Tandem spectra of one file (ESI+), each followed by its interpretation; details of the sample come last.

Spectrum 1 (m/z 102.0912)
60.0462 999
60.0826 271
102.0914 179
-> Ion formula probably C5H12NO+. Some main peaks are unassigned, so the spectrum may be mixed. RT = 18.2 min

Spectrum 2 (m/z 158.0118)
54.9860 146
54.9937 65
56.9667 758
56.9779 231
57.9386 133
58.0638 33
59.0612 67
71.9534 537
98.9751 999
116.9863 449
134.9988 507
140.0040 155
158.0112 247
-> Reads as inorganic or metal-containing ion. RT = 18.0 min

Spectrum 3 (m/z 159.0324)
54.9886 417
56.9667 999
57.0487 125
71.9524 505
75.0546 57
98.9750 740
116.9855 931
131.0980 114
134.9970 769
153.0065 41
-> Reads as inorganic or metal-containing ion. RT = 18.0 min

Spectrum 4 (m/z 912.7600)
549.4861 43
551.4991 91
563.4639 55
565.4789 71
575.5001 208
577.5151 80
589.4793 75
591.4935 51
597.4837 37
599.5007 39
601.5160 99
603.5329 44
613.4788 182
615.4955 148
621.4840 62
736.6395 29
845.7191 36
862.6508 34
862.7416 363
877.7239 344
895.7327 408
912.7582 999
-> Ion formula probably C57H102NO7+. Class: Glycerolipids. RT = 9.3 min.
Assigned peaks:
  549.4861: C35H65O4+
  551.4991: C35H67O4+
  563.4639: C35H63O5+
  565.4789: C35H65O5+
  575.5001: C37H67O4+
  577.5151: C37H69O4+
  589.4793: C37H65O5+
  591.4935: C37H67O5+
  597.4837: C39H65O4+
  599.5007: C39H67O4+
  601.5160: C39H69O4+
  603.5329: C39H71O4+
  613.4788: C39H65O5+
  615.4955: C39H67O5+
  736.6395: C45H86NO6+
  845.7191: C53H97O7+
  862.7416: C53H100NO7+
  877.7239: C57H97O6+
  895.7327: C57H99O7+
  912.7582: C57H102NO7+ (precursor)

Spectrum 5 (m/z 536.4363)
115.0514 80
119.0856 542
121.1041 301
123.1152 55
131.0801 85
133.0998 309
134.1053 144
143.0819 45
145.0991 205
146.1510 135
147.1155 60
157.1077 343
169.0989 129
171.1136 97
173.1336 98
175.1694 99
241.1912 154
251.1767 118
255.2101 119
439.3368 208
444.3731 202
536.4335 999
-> Fragments with one fitting formula: 131.0801 C5H11N2O2+, 119.0856 C9H11+. RT = 9.5 min

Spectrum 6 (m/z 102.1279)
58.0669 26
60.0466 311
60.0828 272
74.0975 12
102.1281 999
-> Ion formula probably C6H16N+. RT = 11.5 min

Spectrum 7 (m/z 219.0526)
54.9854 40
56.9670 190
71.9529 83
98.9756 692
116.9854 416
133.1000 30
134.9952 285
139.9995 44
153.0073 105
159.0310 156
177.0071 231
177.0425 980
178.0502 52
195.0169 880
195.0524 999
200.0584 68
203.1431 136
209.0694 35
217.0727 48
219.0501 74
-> Precursor loses C2H2O to 177.0425, C3H6 to 177.0071, C2H4O2 to 159.0310. RT = 18.1 min

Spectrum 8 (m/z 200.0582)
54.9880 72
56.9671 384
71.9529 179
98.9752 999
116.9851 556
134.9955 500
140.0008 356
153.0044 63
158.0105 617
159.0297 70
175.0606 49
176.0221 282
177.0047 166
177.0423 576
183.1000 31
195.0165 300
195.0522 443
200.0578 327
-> Reads as calcium adduct ion (CaC7H14NO3+). RT = 18.2 min

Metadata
Organism: Homo sapiens
Study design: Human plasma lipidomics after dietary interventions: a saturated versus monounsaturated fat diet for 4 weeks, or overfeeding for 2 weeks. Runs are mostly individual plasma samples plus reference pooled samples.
Material: plasma
Title: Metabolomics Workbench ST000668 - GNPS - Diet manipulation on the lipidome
